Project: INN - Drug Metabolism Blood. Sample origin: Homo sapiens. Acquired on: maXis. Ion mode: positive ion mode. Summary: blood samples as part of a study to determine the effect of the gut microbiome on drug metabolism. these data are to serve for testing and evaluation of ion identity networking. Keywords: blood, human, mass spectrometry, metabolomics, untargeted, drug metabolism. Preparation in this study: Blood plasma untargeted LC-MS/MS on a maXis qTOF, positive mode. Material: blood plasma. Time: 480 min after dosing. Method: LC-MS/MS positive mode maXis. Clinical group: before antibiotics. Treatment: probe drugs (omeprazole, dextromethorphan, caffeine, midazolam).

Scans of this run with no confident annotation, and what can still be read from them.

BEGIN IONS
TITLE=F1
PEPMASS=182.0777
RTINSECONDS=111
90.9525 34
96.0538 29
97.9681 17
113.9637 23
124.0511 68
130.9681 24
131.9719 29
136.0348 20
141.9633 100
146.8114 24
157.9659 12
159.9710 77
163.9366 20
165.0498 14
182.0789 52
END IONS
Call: Mass differences fit NH3 to 165.0498, C2H6O to 136.0348. No confident formula. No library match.

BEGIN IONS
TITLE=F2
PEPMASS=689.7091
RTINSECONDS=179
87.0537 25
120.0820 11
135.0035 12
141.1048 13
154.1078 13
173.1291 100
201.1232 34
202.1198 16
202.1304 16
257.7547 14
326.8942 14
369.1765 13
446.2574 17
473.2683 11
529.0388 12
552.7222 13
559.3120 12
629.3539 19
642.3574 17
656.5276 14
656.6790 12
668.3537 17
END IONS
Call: Fragments with one fitting formula: 87.0537 C3H7N2O+. No confident formula. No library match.

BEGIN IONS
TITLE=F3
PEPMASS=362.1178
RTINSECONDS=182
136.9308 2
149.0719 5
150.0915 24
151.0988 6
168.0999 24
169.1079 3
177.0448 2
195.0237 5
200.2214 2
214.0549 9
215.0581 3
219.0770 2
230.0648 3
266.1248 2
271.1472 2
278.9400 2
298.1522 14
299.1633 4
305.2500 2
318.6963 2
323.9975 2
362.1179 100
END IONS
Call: [M+H]+ of C17H19N3O4S, probably Omeprazole sulfone, COc1ccc2nc(S(=O)(=O)Cc3ncc(C)c(OC)c3C)[nH]c2c1. Class: Benzimidazoles.
Possible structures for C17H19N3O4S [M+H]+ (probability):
- Omeprazole sulfone, COc1ccc2nc(S(=O)(=O)Cc3ncc(C)c(OC)c3C)[nH]c2c1: 0.90
- none of these: 0.10
Annotated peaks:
- 362.1179 = C17H20N3O4S+ precursor
- 298.1522 = C17H20N3O2+ (loss of O2S)
- 271.1472 = C16H19N2O2+ (loss of CHNO2S)
- 230.0648 = C13H12NOS+
- 219.0770 = C11H11N2O3+
- 214.0549 = C9H12NO3S+ from *S(=O)(=O)Cc1ncc(C)c(OC)c1C
- 150.0915 = C9H12NO+ from *Cc1ncc(C)c(OC)c1C
- 149.0719 = C8H9N2O+ from *c1nc2ccc(OC)cc2[nH]1

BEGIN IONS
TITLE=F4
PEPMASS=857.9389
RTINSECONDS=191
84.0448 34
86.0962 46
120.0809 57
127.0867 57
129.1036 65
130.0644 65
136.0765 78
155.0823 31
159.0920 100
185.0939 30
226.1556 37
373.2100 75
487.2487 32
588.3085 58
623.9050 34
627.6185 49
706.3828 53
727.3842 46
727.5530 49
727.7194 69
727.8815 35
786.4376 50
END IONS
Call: Fragments with one fitting formula: 86.0962 C5H12N+. No confident formula. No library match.

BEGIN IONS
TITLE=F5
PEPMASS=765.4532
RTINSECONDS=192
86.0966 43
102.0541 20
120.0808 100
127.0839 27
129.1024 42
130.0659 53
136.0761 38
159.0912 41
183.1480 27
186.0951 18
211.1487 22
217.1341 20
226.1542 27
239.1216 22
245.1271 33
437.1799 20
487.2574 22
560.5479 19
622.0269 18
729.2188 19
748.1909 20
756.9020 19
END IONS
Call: Fragments with one fitting formula: 102.0541 C4H8NO2+, 86.0966 C5H12N+. No confident formula. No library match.

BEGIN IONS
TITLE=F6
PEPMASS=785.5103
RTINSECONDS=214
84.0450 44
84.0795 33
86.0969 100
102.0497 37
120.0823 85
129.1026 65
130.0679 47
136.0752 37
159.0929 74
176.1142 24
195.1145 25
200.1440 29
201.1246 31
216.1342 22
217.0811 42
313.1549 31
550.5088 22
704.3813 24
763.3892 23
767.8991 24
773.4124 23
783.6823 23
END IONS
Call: Fragments with one fitting formula: 86.0969 C5H12N+, 84.0795 C5H10N+, 84.0450 C4H6NO+. No confident formula. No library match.

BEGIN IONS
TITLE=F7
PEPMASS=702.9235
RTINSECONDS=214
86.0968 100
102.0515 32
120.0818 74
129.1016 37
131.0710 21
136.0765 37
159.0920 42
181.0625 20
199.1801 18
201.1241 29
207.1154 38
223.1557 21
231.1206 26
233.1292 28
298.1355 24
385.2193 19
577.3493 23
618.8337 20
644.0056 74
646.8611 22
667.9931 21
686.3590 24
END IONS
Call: Mass differences fit C4H8 to 646.8611. Fragments with one fitting formula: 86.0968 C5H12N+. No confident formula. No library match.

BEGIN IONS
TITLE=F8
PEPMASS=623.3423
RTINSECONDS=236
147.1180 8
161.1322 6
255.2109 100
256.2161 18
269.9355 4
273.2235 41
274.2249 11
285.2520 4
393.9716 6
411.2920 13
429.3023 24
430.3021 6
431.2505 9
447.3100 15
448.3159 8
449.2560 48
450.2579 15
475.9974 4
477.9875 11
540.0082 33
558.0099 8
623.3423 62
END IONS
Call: Ion C33H51O11+, likely [M+H]+ of C33H50O11; structure open. Class: Steroids and steroid derivatives.
Possible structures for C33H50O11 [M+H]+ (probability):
- CC1C2C(CC3C4CCC5CC(OC6OC(C(=O)O)C(O)C(O)C6O)CCC5(C)C4CCC32C)OC12CCC(C(=O)O)CO2 (in silico): 0.12
- none of these: 0.88
Annotated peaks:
- 623.3423 = C33H51O11+ precursor
- 449.2560 = C25H37O7+
- 447.3100 = C27H43O5+
- 431.2505 = C18H39O11+
- 429.3023 = C27H41O4+
- 273.2235 = C19H29O+
- 255.2109 = C19H27+
- 161.1322 = C12H17+
- 147.1180 = C11H15+

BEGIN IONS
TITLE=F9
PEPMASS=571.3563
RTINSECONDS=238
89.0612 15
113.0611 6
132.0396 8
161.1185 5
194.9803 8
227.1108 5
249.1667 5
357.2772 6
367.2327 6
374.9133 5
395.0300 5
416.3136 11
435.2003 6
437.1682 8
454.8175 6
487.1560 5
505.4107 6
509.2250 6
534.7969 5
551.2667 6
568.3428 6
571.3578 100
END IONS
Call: Fragments with one fitting formula: 89.0612 C4H9O2+. No confident formula. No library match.

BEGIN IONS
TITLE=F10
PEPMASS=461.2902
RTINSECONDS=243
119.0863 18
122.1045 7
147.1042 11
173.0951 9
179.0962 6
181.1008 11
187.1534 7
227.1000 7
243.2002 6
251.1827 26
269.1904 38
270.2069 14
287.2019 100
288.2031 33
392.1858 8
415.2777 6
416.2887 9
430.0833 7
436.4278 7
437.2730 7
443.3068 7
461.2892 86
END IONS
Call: Tentative composition C27H41O6+.
Annotated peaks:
- 461.2892 = C27H41O6+ precursor
- 287.2019 = C19H27O2+
- 269.1904 = C19H25O+
- 251.1827 = C12H27O5+
- 181.1008 = C14H13+
- 173.0951 = C12H13O+
- 119.0863 = C9H11+

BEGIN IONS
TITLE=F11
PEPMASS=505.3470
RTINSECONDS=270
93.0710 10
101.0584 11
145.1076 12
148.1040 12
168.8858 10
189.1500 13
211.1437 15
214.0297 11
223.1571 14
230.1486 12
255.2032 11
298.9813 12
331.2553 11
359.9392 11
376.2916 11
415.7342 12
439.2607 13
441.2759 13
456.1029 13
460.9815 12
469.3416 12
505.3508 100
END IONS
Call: Tentative composition C30H49O6+. This scan alone may not settle the call. Some main peaks are unassigned, so the spectrum may be mixed.

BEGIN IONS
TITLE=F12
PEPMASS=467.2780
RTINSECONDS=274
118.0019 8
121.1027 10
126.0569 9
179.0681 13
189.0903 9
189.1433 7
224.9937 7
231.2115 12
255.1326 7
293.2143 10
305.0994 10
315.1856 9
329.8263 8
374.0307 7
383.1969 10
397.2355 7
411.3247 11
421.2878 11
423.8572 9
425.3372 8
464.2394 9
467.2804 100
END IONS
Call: Ion formula C27H40NaO5+; adduct and structure open. Another ion of the same compound would help confirm this.

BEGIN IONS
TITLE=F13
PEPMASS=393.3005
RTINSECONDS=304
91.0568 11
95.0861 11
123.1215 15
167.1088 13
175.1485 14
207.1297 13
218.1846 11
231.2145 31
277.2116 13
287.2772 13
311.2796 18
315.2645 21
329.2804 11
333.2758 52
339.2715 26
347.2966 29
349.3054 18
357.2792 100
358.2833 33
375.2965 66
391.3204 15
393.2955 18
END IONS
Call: Tentative composition C24H41O4+.

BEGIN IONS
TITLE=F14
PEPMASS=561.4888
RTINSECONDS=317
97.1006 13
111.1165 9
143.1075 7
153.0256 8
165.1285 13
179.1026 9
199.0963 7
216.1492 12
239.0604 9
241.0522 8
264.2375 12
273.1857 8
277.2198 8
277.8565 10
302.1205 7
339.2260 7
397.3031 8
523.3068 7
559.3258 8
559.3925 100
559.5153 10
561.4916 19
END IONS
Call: Tentative composition C36H65O4+. This scan alone may not settle the call.

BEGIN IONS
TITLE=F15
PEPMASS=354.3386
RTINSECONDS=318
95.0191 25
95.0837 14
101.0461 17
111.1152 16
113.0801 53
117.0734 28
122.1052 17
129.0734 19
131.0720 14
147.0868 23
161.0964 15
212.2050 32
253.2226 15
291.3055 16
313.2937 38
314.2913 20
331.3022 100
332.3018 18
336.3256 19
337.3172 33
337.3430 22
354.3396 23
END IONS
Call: Ion formula C22H44NO2+; adduct and structure open. This scan alone may not settle the call. Some main peaks are unassigned, so the spectrum may be mixed.
